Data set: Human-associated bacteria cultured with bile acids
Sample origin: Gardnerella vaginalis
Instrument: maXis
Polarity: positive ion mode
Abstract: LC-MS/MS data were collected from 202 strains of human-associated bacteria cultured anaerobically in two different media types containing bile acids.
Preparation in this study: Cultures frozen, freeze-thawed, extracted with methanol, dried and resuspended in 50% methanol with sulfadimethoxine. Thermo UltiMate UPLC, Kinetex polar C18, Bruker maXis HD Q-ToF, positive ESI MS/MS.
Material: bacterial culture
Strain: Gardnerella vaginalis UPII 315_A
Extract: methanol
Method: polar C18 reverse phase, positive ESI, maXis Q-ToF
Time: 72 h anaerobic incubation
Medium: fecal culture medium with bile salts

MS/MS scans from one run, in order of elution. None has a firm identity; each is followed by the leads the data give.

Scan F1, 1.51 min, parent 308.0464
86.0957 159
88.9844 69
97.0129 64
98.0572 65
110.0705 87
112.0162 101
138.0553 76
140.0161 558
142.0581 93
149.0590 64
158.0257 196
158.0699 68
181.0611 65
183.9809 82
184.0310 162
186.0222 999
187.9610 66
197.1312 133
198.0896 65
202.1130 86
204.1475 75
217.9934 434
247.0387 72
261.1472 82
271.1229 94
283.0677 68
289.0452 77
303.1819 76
Small ions: 110.0705 C5H8N3+, 86.0957 C5H12N+. No formula scored well. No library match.

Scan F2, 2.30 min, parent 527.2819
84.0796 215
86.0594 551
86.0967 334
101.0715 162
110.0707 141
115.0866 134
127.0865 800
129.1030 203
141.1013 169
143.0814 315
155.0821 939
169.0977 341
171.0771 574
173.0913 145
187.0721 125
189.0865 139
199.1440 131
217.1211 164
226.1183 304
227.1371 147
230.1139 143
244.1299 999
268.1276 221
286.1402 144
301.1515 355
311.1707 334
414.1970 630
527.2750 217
Tentative composition C23H39N6O8+.
Annotated peaks: 86.0594 C4H8NO+ | 86.0967 C5H12N+ | 101.0715 C4H9N2O+ | 110.0707 C5H8N3+ | 115.0866 C5H11N2O+ | 127.0865 C6H11N2O+ | 141.1013 C7H13N2O+ | 143.0814 C6H11N2O2+ | 155.0821 C7H11N2O2+ | 169.0977 C8H13N2O2+ | 171.0771 C7H11N2O3+ | 173.0913 C7H13N2O3+ | 189.0865 C7H13N2O4+ | 199.1440 C10H19N2O2+ | 217.1211 C14H17O2+ | 226.1183 C10H16N3O3+ | 227.1371 C9H17N5O2+• | 230.1139 C9H16N3O4+ | 286.1402 C12H20N3O5+ | 414.1970 C17H28N5O7+ (C6H11NO lost)

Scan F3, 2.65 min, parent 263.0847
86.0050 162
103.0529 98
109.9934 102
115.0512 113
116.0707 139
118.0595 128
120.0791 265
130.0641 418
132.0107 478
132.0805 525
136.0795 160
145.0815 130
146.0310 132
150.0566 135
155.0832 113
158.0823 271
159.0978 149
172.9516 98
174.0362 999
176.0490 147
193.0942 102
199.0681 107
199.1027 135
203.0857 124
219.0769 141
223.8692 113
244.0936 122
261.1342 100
Tentative composition C13H15N2O2S+.
Ranked candidates for C13H14N2O2S [M+H]+: 2-(1H-indol-3-ylmethyl)-1,3-thiazolidine-4-carboxylic acid, O=C(O)C1CSC(Cc2c[nH]c3ccccc23)N1, p=21% | CCN1C(=O)C(=CN(C)c2ccccc2)OC1=S, p=5% | 2-(1H-indol-3-ylmethyl)-1,3-thiazolidine-2-carboxylic acid, O=C(O)C1(Cc2c[nH]c3ccccc23)NCCS1, p=3% | none of these, p=71%
Annotated peaks: 86.0050 C3H4NS+ (C10H11NO2 lost) | 109.9934 C4H2N2S+• | 116.0707 C5H10NO2+ (C8H5NS lost) | 130.0641 C9H8N+ (C4H7NO2S lost) | 132.0107 C4H6NO2S+ (C9H9N lost) | 132.0805 C9H10N+ (C4H5NO2S lost) | 174.0362 C10H8NS+ (C3H7NO2 lost)

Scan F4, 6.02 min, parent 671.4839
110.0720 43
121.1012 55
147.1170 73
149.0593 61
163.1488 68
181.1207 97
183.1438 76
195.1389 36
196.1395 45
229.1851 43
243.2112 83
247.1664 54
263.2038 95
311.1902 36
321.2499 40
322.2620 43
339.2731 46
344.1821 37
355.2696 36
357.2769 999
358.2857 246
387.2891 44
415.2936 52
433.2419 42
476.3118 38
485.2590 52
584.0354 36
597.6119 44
Ion C41H67O7+, likely [M+H]+ of C41H66O7; structure open. This scan alone may not settle the call.
Ranked candidates for C41H66O7 [M+H]+: CC(CCC(=O)O)C1CCC2C3CCC4CC(OC5OC6OC(C)(C)C7CCC8C(C)CCC(C5C)C68O7)CCC4(C)C3CC(O)C12C, p=26% | none of these, p=74%
Annotated peaks: 121.1012 C9H13+ | 147.1170 C11H15+ | 149.0593 C9H9O2+ | 163.1488 C12H19+ | 243.2112 C18H27+ | 357.2769 C24H37O2+ | 358.2857 C24H38O2+• | 387.2891 C25H39O3+
